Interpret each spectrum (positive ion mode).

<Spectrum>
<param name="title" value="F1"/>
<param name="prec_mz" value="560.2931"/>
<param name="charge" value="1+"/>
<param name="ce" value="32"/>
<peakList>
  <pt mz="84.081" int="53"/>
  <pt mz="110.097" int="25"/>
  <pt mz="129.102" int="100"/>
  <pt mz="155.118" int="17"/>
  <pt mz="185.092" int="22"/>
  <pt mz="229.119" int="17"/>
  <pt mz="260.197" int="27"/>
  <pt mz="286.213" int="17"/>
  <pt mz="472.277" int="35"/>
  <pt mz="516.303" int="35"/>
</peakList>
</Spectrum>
C24H42N5O10+; most likely C24H41N5O10 as [M+H]+. No structure assigned. This scan alone may not settle the call. (p = 0.88). It comes off at 369 s.
Peaks:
  516.303 C23H42N5O8+
  472.277 C21H38N5O7+
  286.213 C14H28N3O3+
  260.197 C12H26N3O3+
  229.119 C10H17N2O4+
  185.092 C8H13N2O3+
  155.118 C8H15N2O+
  129.102 C6H13N2O+
  110.097 C7H12N+
  84.081 C5H10N+

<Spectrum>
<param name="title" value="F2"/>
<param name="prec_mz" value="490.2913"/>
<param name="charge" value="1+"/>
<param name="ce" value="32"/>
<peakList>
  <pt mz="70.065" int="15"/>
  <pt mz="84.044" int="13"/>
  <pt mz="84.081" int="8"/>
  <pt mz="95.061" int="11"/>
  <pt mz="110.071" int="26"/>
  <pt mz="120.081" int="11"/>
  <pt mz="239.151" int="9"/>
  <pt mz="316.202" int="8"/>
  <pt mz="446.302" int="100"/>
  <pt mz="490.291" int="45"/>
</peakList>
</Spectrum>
Tentative composition C26H40N3O6+. (p = 0.85) The spectrum may be mixed. It comes off at 370 s.
Peaks:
  490.291 precursor
  446.302 C25H40N3O4+
  316.202 C18H26N3O2+
  120.081 C8H10N+
  110.071 C5H8N3+
  95.061 C5H7N2+
  84.081 C5H10N+
  84.044 C4H6NO+
  70.065 C4H8N+

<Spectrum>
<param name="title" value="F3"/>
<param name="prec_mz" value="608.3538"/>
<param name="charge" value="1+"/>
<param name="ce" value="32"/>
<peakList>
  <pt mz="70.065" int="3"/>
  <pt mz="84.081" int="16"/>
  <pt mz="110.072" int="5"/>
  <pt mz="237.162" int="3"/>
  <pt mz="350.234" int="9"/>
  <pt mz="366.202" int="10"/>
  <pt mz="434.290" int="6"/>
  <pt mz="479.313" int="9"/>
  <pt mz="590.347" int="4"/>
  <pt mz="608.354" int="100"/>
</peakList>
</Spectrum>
Ranked ion formulas (unconfirmed): C31H50N3O9+ (score 0.76, explains 90%). The first would be C31H49N3O9 as [M+H]+. Assuming C31H50N3O9+: fragment formulas: 479.313 C26H43N2O6+, 434.290 C25H40NO5+, 366.202 C18H28N3O5+, 350.234 C20H32NO4+, 110.072 C5H8N3+, 84.081 C5H10N+, 70.065 C4H8N+. Neutral losses: C5H7NO3 to 479.313. It comes off at 370 s.

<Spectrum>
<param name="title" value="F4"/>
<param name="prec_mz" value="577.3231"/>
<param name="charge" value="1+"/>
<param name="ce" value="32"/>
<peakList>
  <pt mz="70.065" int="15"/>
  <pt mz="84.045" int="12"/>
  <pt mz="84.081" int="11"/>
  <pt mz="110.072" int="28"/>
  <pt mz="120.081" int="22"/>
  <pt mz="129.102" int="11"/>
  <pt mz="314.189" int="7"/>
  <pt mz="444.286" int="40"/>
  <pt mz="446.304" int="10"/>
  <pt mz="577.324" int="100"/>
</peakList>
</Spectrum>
By mass alone: 129.102 C6H13N2O+, 120.081 C8H10N+, 110.072 C5H8N3+, 84.081 C5H10N+, 84.045 C4H6NO+, 70.065 C4H8N+. Commonly read as 120.081 (phenylalanine immonium), 110.072 (histidine immonium), 84.081 (lysine or pipecolate immonium), though other structures fit. It comes off at 370 s.

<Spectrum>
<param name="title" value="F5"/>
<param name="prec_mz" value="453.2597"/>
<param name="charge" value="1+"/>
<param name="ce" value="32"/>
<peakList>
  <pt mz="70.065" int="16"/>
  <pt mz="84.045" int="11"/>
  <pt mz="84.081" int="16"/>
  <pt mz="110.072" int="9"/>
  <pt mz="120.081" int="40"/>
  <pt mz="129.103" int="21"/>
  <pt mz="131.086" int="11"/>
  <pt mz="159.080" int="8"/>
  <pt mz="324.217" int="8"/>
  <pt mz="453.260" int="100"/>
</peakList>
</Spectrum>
By mass alone: 131.086 C10H11+, 129.103 C6H13N2O+, 120.081 C8H10N+, 110.072 C5H8N3+, 84.081 C5H10N+, 84.045 C4H6NO+, 70.065 C4H8N+. Commonly read as 120.081 (phenylalanine immonium), 110.072 (histidine immonium), 84.081 (lysine or pipecolate immonium), though other structures fit. The spectrum may be mixed. It comes off at 370 s.

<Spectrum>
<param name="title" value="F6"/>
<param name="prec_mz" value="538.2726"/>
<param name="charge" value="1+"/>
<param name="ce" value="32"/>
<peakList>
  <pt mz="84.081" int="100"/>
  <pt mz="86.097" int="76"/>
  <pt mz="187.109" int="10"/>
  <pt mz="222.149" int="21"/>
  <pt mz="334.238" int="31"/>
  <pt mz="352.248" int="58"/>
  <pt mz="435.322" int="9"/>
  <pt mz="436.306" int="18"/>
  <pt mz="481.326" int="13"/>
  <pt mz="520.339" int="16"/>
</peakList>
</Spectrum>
By mass alone: 86.097 C5H12N+, 84.081 C5H10N+. Commonly read as 86.097 (leucine or isoleucine immonium), 84.081 (lysine or pipecolate immonium), though other structures fit. The spectrum may be mixed. It comes off at 371 s.

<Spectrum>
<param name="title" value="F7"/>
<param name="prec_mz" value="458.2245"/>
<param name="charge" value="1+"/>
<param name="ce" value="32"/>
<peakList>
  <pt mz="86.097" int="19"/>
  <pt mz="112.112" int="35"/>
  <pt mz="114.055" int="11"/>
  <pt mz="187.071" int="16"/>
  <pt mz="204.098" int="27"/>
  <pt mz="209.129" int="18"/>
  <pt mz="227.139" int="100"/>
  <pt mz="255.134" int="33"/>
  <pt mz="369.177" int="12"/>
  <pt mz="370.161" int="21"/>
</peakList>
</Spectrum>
C19H32N5O8+; most likely C19H31N5O8 as [M+H]+. No structure assigned. (p = 0.81). It comes off at 371 s.
Peaks:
  370.161 C16H24N3O7+
  369.177 C16H25N4O6+
  255.134 C12H19N2O4+
  227.139 C11H19N2O3+
  209.129 C11H17N2O2+
  204.098 C7H14N3O4+
  187.071 C7H11N2O4+
  114.055 C5H8NO2+
  112.112 C7H14N+
  86.097 C5H12N+

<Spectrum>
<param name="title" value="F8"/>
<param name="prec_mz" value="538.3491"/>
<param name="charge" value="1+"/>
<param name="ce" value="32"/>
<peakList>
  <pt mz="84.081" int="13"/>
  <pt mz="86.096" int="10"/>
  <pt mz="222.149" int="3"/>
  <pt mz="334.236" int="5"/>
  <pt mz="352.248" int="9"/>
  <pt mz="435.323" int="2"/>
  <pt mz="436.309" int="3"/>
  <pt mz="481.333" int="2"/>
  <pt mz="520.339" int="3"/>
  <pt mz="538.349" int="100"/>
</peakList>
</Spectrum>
Tentative composition C28H48N3O7+. (p = 0.63) The spectrum may be mixed. It comes off at 371 s.
Peaks:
  538.349 precursor
  520.339 C28H46N3O6+
  435.323 C25H43N2O4+
  352.248 C20H34NO4+
  222.149 C13H20NO2+
  86.096 C5H12N+
  84.081 C5H10N+

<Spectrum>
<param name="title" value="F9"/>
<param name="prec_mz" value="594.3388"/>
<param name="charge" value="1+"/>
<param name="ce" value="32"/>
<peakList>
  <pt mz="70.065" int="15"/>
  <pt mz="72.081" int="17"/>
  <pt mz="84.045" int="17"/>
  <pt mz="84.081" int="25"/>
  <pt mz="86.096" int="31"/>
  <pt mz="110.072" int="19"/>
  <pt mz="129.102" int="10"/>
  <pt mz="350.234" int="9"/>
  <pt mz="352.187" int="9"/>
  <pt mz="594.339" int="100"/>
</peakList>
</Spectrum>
Ranked ion formulas (unconfirmed): C30H48N3O9+ (score 0.84, explains 100%). The first would be C30H47N3O9 as [M+H]+. Assuming C30H48N3O9+: assigned ions: 352.187 C17H26N3O5+, 350.234 C20H32NO4+, 129.102 C6H13N2O+, 110.072 C5H8N3+, 86.096 C5H12N+, 84.081 C5H10N+, 84.045 C4H6NO+, 72.081 C4H10N+, 70.065 C4H8N+. The spectrum may be mixed. It comes off at 371 s.

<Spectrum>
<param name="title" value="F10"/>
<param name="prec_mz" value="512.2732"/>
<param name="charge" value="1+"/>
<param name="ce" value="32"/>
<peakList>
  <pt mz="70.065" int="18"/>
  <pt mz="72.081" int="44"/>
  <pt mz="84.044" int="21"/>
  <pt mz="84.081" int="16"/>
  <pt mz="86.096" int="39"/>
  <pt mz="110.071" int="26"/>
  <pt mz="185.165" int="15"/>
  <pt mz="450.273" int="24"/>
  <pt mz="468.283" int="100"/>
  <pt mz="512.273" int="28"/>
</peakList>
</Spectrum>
Tentative composition C23H38N5O8+. Another ion of the same compound would help confirm this. (p = 0.60) The spectrum may be mixed. It comes off at 371 s.
Peaks:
  512.273 precursor
  468.283 C22H38N5O6+
  450.273 C22H36N5O5+
  185.165 C10H21N2O+
  110.071 C5H8N3+
  86.096 C5H12N+
  84.081 C5H10N+
  84.044 C4H6NO+
  72.081 C4H10N+
  70.065 C4H8N+

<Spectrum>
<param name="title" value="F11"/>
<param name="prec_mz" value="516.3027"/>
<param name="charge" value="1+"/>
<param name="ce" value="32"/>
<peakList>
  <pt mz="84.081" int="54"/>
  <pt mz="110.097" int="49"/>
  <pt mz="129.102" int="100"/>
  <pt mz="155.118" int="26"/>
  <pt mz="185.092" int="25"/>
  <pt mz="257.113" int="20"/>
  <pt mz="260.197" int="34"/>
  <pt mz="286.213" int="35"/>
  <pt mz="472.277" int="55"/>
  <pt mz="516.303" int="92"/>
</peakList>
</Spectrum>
Tentative composition C23H42N5O8+. (p = 0.63). It comes off at 371 s.
Peaks:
  516.303 precursor
  472.277 C21H38N5O7+
  286.213 C14H28N3O3+
  260.197 C12H26N3O3+
  257.113 C11H17N2O5+
  185.092 C8H13N2O3+
  155.118 C8H15N2O+
  129.102 C6H13N2O+
  110.097 C7H12N+
  84.081 C5H10N+

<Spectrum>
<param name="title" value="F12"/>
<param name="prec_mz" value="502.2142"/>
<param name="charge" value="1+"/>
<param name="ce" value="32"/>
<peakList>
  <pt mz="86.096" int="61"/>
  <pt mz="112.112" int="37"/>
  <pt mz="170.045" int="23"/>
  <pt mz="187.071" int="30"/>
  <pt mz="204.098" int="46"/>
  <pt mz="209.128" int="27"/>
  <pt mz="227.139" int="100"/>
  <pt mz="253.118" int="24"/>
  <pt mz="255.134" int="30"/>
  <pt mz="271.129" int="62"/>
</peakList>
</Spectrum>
C20H32N5O10+; most likely C20H31N5O10 as [M+H]+. No structure assigned. (p = 0.80). It comes off at 373 s.
Peaks:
  271.129 C12H19N2O5+
  255.134 C12H19N2O4+
  253.118 C12H17N2O4+
  227.139 C11H19N2O3+
  209.128 C11H17N2O2+
  204.098 C7H14N3O4+
  187.071 C7H11N2O4+
  170.045 C7H8NO4+
  112.112 C7H14N+
  86.096 C5H12N+

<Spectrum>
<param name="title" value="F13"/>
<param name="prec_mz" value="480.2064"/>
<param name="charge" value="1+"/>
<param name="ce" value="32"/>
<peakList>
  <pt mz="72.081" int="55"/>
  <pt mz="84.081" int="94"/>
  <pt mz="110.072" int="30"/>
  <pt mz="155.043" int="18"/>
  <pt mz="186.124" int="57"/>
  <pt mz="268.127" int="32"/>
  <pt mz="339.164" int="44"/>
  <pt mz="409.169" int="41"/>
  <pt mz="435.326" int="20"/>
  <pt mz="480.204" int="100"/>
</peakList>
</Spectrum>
C19H31N5NaO8+; most likely C19H31N5O8 as [M+Na]+. No structure assigned. Another ion of the same compound would help confirm this. (p = 0.75) The spectrum may be mixed. It comes off at 373 s.
Peaks:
  480.204 precursor
  409.169 C16H26N4NaO7+
  339.164 C13H24N4NaO5+
  268.127 C10H19N3NaO4+
  186.124 C8H16N3O2+
  155.043 C4H8N2NaO3+
  110.072 C5H8N3+
  84.081 C5H10N+
  72.081 C4H10N+

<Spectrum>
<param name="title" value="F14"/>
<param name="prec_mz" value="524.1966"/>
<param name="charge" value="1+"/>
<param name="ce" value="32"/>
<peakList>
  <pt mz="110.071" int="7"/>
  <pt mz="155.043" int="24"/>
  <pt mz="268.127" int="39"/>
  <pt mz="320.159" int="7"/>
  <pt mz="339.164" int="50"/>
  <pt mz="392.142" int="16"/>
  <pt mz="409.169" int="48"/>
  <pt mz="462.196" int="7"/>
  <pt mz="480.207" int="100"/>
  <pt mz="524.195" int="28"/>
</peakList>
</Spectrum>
C20H31N5NaO10+; most likely C20H31N5O10 as [M+Na]+. No structure assigned. Another ion of the same compound would help confirm this. (p = 0.75). It comes off at 374 s.
Peaks:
  524.195 precursor
  480.207 C19H31N5NaO8+
  462.196 C19H29N5NaO7+
  409.169 C16H26N4NaO7+
  339.164 C13H24N4NaO5+
  320.159 C14H23N3NaO4+
  268.127 C10H19N3NaO4+
  155.043 C4H8N2NaO3+
  110.071 C5H8N3+

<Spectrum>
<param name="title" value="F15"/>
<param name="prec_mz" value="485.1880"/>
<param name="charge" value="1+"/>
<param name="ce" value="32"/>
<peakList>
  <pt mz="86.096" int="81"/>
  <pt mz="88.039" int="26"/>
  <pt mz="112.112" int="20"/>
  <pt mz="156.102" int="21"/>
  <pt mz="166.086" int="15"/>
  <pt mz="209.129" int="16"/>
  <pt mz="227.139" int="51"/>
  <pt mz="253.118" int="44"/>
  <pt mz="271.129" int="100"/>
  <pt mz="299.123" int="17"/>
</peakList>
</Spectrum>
Tentative composition C20H29N4O10+. Another ion of the same compound would help confirm this. (p = 0.73). It comes off at 374 s.
Peaks:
  271.129 C12H19N2O5+
  253.118 C12H17N2O4+
  227.139 C11H19N2O3+
  209.129 C11H17N2O2+
  166.086 C9H12NO2+
  156.102 C8H14NO2+
  112.112 C7H14N+
  88.039 C3H6NO2+
  86.096 C5H12N+

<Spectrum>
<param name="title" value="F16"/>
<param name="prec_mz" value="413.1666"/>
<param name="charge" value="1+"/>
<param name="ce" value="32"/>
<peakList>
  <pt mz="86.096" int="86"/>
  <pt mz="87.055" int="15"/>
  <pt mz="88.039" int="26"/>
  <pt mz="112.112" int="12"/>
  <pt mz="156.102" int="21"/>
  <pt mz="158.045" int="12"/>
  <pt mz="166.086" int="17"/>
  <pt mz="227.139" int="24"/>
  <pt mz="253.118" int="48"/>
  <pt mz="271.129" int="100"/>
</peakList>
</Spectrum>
Tentative composition C17H25N4O8+. (p = 0.58). It comes off at 374 s.
Peaks:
  271.129 C12H19N2O5+
  253.118 C12H17N2O4+
  227.139 C11H19N2O3+
  166.086 C9H12NO2+
  158.045 C6H8NO4+
  156.102 C8H14NO2+
  112.112 C7H14N+
  88.039 C3H6NO2+
  87.055 C3H7N2O+
  86.096 C5H12N+

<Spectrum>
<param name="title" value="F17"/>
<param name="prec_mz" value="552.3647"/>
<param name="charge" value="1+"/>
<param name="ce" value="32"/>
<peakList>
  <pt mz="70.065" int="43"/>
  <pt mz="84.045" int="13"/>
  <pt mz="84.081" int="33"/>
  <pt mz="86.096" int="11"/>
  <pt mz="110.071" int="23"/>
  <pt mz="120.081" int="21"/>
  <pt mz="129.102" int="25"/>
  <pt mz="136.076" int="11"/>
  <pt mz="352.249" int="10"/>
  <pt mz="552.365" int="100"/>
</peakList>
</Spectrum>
Ranked ion formulas (unconfirmed): C29H50N3O7+ (score 0.88, explains 97%). The first would be C29H49N3O7 as [M+H]+. Assuming C29H50N3O7+: main product ions: 352.249 C20H34NO4+, 136.076 C8H10NO+, 129.102 C6H13N2O+, 120.081 C8H10N+, 110.071 C5H8N3+, 86.096 C5H12N+, 84.081 C5H10N+, 84.045 C4H6NO+, 70.065 C4H8N+. The spectrum may be mixed. It comes off at 375 s.

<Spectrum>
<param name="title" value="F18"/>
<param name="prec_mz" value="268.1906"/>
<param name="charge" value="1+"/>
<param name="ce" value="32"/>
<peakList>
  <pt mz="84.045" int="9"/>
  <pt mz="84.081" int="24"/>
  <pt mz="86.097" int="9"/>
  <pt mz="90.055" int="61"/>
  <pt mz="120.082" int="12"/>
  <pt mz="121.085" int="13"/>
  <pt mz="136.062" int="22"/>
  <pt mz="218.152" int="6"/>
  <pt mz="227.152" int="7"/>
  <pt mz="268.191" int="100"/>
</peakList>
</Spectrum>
Tentative composition C15H26NO3+. (p = 0.51). It comes off at 376 s.
Peaks:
  268.191 precursor
  121.085 C5H13O3+
  120.082 C8H10N+
  90.055 C3H8NO2+
  86.097 C5H12N+
  84.081 C5H10N+
  84.045 C4H6NO+

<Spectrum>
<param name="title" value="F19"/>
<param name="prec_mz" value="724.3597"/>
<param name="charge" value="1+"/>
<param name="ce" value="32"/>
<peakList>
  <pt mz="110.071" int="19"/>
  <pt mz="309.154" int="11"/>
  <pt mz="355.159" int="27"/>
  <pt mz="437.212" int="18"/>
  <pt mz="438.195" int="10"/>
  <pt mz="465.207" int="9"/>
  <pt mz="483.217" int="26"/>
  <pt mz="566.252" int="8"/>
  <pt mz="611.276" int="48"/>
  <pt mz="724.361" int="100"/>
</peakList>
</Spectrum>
C29H51N9NaO11+; most likely C29H51N9O11 as [M+Na]+. No structure assigned. (p = 0.81). It comes off at 377 s.
Peaks:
  724.361 precursor
  611.276 C23H40N8NaO10+
  110.071 C5H8N3+

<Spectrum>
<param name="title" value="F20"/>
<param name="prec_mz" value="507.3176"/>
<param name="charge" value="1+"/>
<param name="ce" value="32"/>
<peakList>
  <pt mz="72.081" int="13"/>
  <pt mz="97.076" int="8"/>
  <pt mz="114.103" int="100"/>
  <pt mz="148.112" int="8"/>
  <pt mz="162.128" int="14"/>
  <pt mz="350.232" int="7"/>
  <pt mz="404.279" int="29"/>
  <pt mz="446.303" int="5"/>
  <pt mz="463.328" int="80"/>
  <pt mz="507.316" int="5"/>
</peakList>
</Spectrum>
Tentative composition C26H43N4O6+. Another ion of the same compound would help confirm this. (p = 0.80). It comes off at 378 s.
Peaks:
  507.316 precursor
  463.328 C25H43N4O4+
  446.303 C25H40N3O4+
  404.279 C24H38NO4+
  350.232 C20H32NO4+
  162.128 C11H16N+
  148.112 C10H14N+
  114.103 C5H12N3+
  97.076 C5H9N2+
  72.081 C4H10N+

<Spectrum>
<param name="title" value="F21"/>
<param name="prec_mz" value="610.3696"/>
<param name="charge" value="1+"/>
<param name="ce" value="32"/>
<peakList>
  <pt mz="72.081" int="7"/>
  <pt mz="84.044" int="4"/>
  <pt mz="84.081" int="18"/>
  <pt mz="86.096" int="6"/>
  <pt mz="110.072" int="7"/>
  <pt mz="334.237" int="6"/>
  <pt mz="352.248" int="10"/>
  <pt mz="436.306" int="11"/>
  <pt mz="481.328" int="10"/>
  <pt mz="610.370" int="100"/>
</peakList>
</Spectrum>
Ranked ion formulas (unconfirmed): C31H52N3O9+ (score 0.87, explains 96%). The first would be C31H51N3O9 as [M+H]+. Assuming C31H52N3O9+: fragment formulas: 481.328 C26H45N2O6+, 436.306 C25H42NO5+, 352.248 C20H34NO4+, 334.237 C20H32NO3+, 110.072 C5H8N3+, 86.096 C5H12N+, 84.081 C5H10N+, 84.044 C4H6NO+, 72.081 C4H10N+. Neutral losses: C5H7NO3 to 481.328. The spectrum may be mixed. It comes off at 378 s.

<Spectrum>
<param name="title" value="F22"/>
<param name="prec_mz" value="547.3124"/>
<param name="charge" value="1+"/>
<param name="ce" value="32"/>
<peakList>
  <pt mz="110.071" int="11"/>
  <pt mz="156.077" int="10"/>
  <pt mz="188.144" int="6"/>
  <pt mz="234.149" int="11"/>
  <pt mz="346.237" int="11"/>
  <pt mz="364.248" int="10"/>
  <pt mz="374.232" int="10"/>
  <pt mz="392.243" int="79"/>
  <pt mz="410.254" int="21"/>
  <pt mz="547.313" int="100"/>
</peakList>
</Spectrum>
Tentative composition C28H43N4O7+. (p = 0.57). It comes off at 379 s.
Peaks:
  547.313 precursor
  410.254 C22H36NO6+
  392.243 C22H34NO5+
  374.232 C22H32NO4+
  364.248 C21H34NO4+
  346.237 C21H32NO3+
  234.149 C14H20NO2+
  188.144 C13H18N+
  156.077 C6H10N3O2+
  110.071 C5H8N3+

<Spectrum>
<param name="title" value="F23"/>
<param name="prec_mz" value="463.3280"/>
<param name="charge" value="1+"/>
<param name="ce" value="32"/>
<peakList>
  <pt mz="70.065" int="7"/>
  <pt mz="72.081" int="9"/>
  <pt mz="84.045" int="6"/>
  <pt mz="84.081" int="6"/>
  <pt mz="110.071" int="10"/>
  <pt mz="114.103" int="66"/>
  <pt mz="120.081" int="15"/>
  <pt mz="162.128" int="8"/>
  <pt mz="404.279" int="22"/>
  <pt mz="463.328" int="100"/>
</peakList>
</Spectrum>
C25H43N4O4+; most likely C25H42N4O4 as [M+H]+. No structure assigned. (p = 0.79). It comes off at 380 s.
Peaks:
  463.328 precursor
  404.279 C24H38NO4+
  162.128 C11H16N+
  120.081 C8H10N+
  114.103 C5H12N3+
  110.071 C5H8N3+
  84.081 C5H10N+
  84.045 C4H6NO+
  72.081 C4H10N+
  70.065 C4H8N+

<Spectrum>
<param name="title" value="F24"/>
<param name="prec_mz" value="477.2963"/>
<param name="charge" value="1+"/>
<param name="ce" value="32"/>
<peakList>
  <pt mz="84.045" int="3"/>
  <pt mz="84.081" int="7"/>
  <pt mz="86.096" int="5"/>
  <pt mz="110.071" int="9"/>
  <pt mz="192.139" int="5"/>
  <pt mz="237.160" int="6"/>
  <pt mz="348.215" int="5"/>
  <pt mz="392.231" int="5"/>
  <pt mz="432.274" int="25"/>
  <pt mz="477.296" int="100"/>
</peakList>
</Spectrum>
Neutral losses: CH3NO to 432.274. By mass alone: 110.071 C5H8N3+, 86.096 C5H12N+, 84.081 C5H10N+, 84.045 C4H6NO+. Commonly read as 110.071 (histidine immonium), 86.096 (leucine or isoleucine immonium), 84.081 (lysine or pipecolate immonium), though other structures fit. It comes off at 381 s.

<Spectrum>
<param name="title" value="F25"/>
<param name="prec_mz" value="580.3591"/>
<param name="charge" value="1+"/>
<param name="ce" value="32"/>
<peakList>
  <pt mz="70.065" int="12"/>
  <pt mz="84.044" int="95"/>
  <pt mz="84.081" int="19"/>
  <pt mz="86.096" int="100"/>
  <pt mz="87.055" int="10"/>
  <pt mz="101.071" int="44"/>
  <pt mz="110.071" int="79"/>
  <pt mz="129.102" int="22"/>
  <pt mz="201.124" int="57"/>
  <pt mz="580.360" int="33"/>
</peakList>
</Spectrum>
Ranked ion formulas (unconfirmed): C30H50N3O8+ (score 0.76, explains 85%). The first would be C30H49N3O8 as [M+H]+. Assuming C30H50N3O8+: main product ions: 201.124 C9H17N2O3+, 129.102 C6H13N2O+, 110.071 C5H8N3+, 101.071 C4H9N2O+, 87.055 C3H7N2O+, 86.096 C5H12N+, 84.081 C5H10N+, 84.044 C4H6NO+, 70.065 C4H8N+. The spectrum may be mixed. It comes off at 381 s.

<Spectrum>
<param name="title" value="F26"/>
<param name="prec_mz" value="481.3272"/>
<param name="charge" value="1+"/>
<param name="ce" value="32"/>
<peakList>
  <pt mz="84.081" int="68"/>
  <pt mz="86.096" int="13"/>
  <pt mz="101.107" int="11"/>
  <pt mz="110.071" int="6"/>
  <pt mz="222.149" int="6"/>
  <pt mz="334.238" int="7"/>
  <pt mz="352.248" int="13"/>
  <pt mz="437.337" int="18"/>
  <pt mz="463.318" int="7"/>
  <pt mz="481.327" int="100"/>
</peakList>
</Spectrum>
Tentative composition C26H45N2O6+. (p = 0.81) The spectrum may be mixed. It comes off at 381 s.
Peaks:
  481.327 precursor
  463.318 C26H43N2O5+
  437.337 C25H45N2O4+
  352.248 C20H34NO4+
  334.238 C20H32NO3+
  222.149 C13H20NO2+
  101.107 C5H13N2+
  86.096 C5H12N+
  84.081 C5H10N+

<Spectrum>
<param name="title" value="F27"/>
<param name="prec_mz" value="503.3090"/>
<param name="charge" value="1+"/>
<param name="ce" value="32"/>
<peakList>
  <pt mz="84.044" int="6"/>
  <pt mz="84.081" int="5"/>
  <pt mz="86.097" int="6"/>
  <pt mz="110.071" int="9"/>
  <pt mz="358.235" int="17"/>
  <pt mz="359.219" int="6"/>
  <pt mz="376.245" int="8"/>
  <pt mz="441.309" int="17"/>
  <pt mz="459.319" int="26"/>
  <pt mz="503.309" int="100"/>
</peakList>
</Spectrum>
Tentative composition C26H44N2NaO6+. Another ion of the same compound would help confirm this. (p = 0.79). It comes off at 382 s.
Peaks:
  503.309 precursor
  459.319 C25H44N2NaO4+
  441.309 C25H42N2NaO3+
  376.245 C20H35NNaO4+
  358.235 C20H33NNaO3+
  86.097 C5H12N+
  84.081 C5H10N+
  84.044 C4H6NO+

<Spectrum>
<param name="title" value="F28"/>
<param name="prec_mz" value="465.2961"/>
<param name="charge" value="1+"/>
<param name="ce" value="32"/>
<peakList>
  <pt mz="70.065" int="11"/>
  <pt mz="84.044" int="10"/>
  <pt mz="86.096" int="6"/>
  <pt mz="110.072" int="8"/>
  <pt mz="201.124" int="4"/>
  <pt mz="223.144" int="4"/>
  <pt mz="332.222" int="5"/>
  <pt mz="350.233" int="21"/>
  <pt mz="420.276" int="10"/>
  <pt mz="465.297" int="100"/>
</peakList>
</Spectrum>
Ranked ion formulas (unconfirmed): C25H41N2O6+ (score 0.59, explains 87%). The first would be C25H40N2O6 as [M+H]+. Assuming C25H41N2O6+: main product ions: 420.276 C24H38NO5+, 350.233 C20H32NO4+, 332.222 C20H30NO3+, 223.144 C12H19N2O2+, 201.124 C9H17N2O3+, 86.096 C5H12N+, 84.044 C4H6NO+, 70.065 C4H8N+. Neutral losses: CH3NO to 420.276. It comes off at 382 s.

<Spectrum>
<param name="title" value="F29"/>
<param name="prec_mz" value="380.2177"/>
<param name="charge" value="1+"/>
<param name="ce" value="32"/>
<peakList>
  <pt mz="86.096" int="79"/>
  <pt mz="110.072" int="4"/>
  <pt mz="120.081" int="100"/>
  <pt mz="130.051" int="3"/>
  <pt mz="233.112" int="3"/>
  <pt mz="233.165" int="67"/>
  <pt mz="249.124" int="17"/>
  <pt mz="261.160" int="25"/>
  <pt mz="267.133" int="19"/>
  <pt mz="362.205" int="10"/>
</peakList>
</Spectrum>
[M+H]+ of C19H29N3O5; a weak lead is Leu-Phe-Thr, CC(C)CC(N)C(=O)NC(Cc1ccccc1)C(=O)NC(C(=O)O)C(C)O or something close to it. Likely class: Polypeptides. (p = 0.52). It comes off at 382 s.
Peaks:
  267.133 C13H19N2O4+
  261.160 C15H21N2O2+
  249.124 C13H17N2O3+
  233.165 C14H21N2O+
  120.081 C8H10N+
  86.096 C5H12N+
Chance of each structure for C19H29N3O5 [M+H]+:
  22% Ile-Phe-Thr, CCC(C)C(N)C(=O)NC(Cc1ccccc1)C(=O)NC(C(=O)O)C(C)O
  19% Leu-Phe-Thr, CC(C)CC(N)C(=O)NC(Cc1ccccc1)C(=O)NC(C(=O)O)C(C)O
  59% other

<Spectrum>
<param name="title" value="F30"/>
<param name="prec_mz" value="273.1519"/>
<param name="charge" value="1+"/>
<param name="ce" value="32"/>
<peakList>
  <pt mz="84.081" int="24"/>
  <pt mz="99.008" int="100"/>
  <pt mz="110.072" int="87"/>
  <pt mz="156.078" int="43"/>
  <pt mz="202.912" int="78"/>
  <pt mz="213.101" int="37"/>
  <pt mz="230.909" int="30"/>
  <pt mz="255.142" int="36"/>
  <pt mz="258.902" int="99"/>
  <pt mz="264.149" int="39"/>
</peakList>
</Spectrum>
Neutral losses: H2O to 255.142. By mass alone: 99.008 C4H3O3+. The spectrum may be mixed. It comes off at 385 s.

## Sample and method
Organism: Homo sapiens
Mass spectrometer: Thermo Q Exactive HF-X Orbitrap
Study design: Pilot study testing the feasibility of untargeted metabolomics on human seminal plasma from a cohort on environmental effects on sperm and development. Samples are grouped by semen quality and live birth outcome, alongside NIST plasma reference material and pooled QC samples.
Material: seminal plasma
Clinical group: low semen quality
Birth outcome: Not-live birth
Run details: seminal quality: LSQ; chromatography: Reversed phase; Acquity UPLC HSS T3 C18 (100 x 2.1mm, 1.8um)
Title: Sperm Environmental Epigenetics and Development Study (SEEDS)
